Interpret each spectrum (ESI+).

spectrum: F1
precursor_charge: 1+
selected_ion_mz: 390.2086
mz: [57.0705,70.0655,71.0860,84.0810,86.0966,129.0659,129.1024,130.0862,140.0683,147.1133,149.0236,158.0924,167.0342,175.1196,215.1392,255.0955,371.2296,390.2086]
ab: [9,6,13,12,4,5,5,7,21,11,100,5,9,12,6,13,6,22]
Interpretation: Low-mass fragments fit 84.0810 C5H10N+, 71.0860 C5H11+, 70.0655 C4H8N+, 57.0705 C4H9+. No formula scored well. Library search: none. It comes off at 0.3 min.

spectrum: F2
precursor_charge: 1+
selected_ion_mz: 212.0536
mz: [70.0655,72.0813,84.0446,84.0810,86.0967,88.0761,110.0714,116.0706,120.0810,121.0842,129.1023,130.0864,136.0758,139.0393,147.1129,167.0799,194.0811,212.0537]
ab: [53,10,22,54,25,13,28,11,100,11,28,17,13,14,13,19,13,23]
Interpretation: Ion formula C7H11NNaO5+; adduct and structure open. Another ion of the same compound would help confirm this. It comes off at 0.4 min.

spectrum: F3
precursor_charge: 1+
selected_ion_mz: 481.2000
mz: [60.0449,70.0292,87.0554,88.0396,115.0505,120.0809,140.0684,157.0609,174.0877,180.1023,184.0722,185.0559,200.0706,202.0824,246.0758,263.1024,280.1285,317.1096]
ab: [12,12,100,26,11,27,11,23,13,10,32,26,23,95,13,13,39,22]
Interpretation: Low-mass fragments fit 120.0809 C8H10N+, 88.0396 C3H6NO2+, 87.0554 C3H7N2O+, 70.0292 C3H4NO+, 60.0449 C2H6NO+. Commonly read as 120.0809 (phenylalanine immonium), though other structures fit. No formula scored well. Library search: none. It comes off at 1.0 min.

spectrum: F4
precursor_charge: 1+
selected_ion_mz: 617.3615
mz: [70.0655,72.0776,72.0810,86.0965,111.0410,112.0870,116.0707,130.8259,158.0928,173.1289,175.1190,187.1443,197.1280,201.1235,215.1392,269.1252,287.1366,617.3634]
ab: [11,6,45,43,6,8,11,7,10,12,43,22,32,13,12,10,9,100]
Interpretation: Low-mass fragments fit 116.0707 C5H10NO2+, 86.0965 C5H12N+, 72.0810 C4H10N+, 70.0655 C4H8N+. Commonly read as 86.0965 (leucine or isoleucine immonium), 70.0655 (proline immonium), though other structures fit. No formula scored well. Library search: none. It comes off at 1.0 min.

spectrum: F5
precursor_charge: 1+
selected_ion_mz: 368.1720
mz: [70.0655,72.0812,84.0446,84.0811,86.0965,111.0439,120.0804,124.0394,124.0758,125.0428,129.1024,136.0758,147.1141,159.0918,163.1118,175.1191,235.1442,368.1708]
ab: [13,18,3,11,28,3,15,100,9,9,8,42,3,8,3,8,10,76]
label: ["C4H8N+","C4H10N+",null,"C5H10N+","C5H12N+",null,"C8H10N+","C6H6NO2+","C7H10NO+",null,null,"C8H10NO+",null,null,null,null,null,"C18H26NO7+ precursor"]
Interpretation: C18H26NO7+; most likely C18H25NO7 as [M+H]+. No structure assigned. This scan alone may not settle the call. It comes off at 2.0 min.

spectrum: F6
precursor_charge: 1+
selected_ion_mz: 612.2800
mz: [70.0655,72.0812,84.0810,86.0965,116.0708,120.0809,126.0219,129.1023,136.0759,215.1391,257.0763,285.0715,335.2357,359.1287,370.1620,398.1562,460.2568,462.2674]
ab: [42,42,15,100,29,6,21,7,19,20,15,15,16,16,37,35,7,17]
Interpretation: Low-mass fragments fit 120.0809 C8H10N+, 116.0708 C5H10NO2+, 86.0965 C5H12N+, 84.0810 C5H10N+, 72.0812 C4H10N+, 70.0655 C4H8N+. Commonly read as 86.0965 (leucine or isoleucine immonium), 70.0655 (proline immonium), though other structures fit. No formula scored well. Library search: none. It comes off at 2.7 min.

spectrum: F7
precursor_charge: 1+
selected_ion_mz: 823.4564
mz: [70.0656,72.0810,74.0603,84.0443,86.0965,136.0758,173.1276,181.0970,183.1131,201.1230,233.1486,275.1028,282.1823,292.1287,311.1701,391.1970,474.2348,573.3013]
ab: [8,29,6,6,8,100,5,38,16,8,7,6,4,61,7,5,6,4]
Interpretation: Low-mass fragments fit 86.0965 C5H12N+, 84.0443 C4H6NO+, 74.0603 C3H8NO+, 72.0810 C4H10N+, 70.0656 C4H8N+. No formula scored well. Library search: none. It comes off at 2.7 min.

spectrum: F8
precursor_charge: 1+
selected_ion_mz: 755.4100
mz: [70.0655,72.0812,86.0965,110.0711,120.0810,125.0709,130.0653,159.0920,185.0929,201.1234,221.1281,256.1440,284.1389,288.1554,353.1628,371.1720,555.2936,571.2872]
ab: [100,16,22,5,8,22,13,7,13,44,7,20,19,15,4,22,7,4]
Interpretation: Low-mass fragments fit 130.0653 C9H8N+, 120.0810 C8H10N+, 86.0965 C5H12N+, 72.0812 C4H10N+, 70.0655 C4H8N+. Commonly read as 86.0965 (leucine or isoleucine immonium), 70.0655 (proline immonium), though other structures fit. No formula scored well. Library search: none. It comes off at 2.9 min.

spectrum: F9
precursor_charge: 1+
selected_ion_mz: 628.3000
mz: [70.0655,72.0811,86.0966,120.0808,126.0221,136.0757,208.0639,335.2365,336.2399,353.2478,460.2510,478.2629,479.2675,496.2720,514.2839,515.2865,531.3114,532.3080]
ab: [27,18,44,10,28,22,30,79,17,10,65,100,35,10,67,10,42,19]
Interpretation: Low-mass fragments fit 120.0808 C8H10N+, 86.0966 C5H12N+, 72.0811 C4H10N+, 70.0655 C4H8N+. Commonly read as 86.0966 (leucine or isoleucine immonium), 70.0655 (proline immonium), though other structures fit. No formula scored well. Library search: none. It comes off at 3.0 min.

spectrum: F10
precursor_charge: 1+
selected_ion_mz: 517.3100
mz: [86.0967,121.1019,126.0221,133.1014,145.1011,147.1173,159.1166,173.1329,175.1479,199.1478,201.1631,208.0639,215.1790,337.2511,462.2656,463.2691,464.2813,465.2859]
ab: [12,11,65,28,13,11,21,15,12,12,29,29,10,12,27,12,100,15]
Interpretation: Low-mass fragments fit 173.1329 C13H17+, 159.1166 C12H15+, 147.1173 C11H15+, 145.1011 C11H13+, 133.1014 C10H13+, 121.1019 C9H13+, 86.0967 C5H12N+. No formula scored well. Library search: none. It comes off at 3.5 min.

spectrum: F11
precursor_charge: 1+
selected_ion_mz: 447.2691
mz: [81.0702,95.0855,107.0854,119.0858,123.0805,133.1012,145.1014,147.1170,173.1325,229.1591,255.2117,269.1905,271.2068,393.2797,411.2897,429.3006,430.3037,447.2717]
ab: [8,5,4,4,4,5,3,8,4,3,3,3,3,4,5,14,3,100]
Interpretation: Low-mass fragments fit 173.1325 C13H17+, 147.1170 C11H15+, 145.1014 C11H13+, 133.1012 C10H13+, 119.0858 C9H11+, 107.0854 C8H11+, 95.0855 C7H11+, 81.0702 C6H9+. No formula scored well. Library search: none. It comes off at 3.7 min.

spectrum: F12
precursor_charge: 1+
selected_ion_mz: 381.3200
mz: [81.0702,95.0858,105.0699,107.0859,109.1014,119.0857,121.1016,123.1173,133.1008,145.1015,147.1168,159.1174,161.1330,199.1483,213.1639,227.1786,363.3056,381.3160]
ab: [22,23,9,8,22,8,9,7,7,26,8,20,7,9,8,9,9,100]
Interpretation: Low-mass fragments fit 161.1330 C12H17+, 159.1174 C12H15+, 147.1168 C11H15+, 145.1015 C11H13+, 133.1008 C10H13+, 123.1173 C9H15+, 121.1016 C9H13+, 119.0857 C9H11+, 109.1014 C8H13+, 107.0859 C8H11+, 105.0699 C8H9+, 95.0858 C7H11+, 81.0702 C6H9+. Formula candidates: C21H41N4O2+ 0.41. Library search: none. It comes off at 3.9 min.

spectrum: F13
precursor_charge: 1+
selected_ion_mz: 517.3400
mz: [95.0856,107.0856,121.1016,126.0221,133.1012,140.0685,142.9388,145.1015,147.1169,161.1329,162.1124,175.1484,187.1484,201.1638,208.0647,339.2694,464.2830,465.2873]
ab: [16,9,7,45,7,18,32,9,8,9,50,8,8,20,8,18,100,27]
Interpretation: Low-mass fragments fit 161.1329 C12H17+, 147.1169 C11H15+, 145.1015 C11H13+, 133.1012 C10H13+, 121.1016 C9H13+, 107.0856 C8H11+, 95.0856 C7H11+. No formula scored well. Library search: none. It comes off at 4.0 min.

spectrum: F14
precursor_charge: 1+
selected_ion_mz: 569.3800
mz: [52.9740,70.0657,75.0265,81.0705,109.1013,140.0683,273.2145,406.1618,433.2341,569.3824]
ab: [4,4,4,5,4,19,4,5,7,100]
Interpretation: Low-mass fragments fit 109.1013 C8H13+, 81.0705 C6H9+, 70.0657 C4H8N+. Commonly read as 70.0657 (proline immonium), though other structures fit. No formula scored well. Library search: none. It comes off at 4.8 min.

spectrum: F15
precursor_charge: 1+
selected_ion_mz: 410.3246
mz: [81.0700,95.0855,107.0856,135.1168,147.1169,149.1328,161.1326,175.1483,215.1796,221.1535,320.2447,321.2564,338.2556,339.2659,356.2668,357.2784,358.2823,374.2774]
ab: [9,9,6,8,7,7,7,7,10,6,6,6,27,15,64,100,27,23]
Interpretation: [M+NH4]+ of C24H40O4; probably Deoxycholic acid, CC(CCC(=O)O)C1CCC2C3CCC4CC(O)CCC4(C)C3CC(O)C12C or a near isomer. Some main peaks are unassigned, so the spectrum may be mixed. It comes off at 5.0 min.

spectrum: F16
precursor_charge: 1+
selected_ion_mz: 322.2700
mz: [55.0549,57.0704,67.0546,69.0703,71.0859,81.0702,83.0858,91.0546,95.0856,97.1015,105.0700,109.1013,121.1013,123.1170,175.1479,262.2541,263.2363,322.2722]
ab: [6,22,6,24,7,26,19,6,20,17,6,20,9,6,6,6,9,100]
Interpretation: Low-mass fragments fit 121.1013 C9H13+, 109.1013 C8H13+, 105.0700 C8H9+, 97.1015 C7H13+, 95.0856 C7H11+, 91.0546 C7H7+, 83.0858 C6H11+, 81.0702 C6H9+, 71.0859 C5H11+, 69.0703 C5H9+, 67.0546 C5H7+, 57.0704 C4H9+, 55.0549 C4H7+. Commonly read as 91.0546 (benzyl or tropylium), though other structures fit. No formula scored well. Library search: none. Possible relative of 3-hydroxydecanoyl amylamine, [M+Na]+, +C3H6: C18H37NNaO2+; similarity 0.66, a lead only. It comes off at 5.2 min.

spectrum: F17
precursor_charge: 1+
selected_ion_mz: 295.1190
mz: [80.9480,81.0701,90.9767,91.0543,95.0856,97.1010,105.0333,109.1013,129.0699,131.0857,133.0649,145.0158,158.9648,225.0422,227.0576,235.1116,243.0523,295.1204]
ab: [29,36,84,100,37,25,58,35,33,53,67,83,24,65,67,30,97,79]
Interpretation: Losses from the precursor: C5H8 to 227.0576, C6H10O5 to 133.0649. Low-mass fragments fit 131.0857 C10H11+, 129.0699 C10H9+, 109.1013 C8H13+, 97.1010 C7H13+, 95.0856 C7H11+, 91.0543 C7H7+, 81.0701 C6H9+. Commonly read as 91.0543 (benzyl or tropylium), though other structures fit. No formula scored well. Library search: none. It comes off at 5.4 min.

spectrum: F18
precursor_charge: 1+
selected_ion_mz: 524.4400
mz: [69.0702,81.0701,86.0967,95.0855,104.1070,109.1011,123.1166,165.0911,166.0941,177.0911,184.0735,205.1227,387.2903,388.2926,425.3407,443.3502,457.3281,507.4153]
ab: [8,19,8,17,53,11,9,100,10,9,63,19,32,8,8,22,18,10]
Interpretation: Losses from the precursor: NH3 to 507.4153. Low-mass fragments fit 123.1166 C9H15+, 109.1011 C8H13+, 104.1070 C5H14NO+, 95.0855 C7H11+, 86.0967 C5H12N+, 81.0701 C6H9+, 69.0702 C5H9+. Commonly read as 104.1070 (choline), though other structures fit. No formula scored well. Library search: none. It comes off at 5.5 min.

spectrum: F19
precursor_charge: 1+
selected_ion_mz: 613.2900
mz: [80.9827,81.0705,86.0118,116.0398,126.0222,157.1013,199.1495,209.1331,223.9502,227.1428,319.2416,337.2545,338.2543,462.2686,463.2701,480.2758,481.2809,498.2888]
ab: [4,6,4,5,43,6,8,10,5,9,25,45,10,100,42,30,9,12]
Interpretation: Low-mass fragments fit 157.1013 C12H13+, 81.0705 C6H9+. No formula scored well. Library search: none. It comes off at 7.8 min.

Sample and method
Sample origin: Mus musculus
Acquired on: Q Exactive
Preparation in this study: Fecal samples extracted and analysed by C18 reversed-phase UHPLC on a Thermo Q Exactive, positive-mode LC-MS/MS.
Run details: latitude and longitude as deposited: 42.06 N, 87.67 W; time: day 4 of sleep disruption; strain: C57BL/6N; method: C18 RP UHPLC, Q Exactive, positive mode; treatment: sleep disruption; medium: high-fat diet; material: feces
Study: ONR MouseStudy
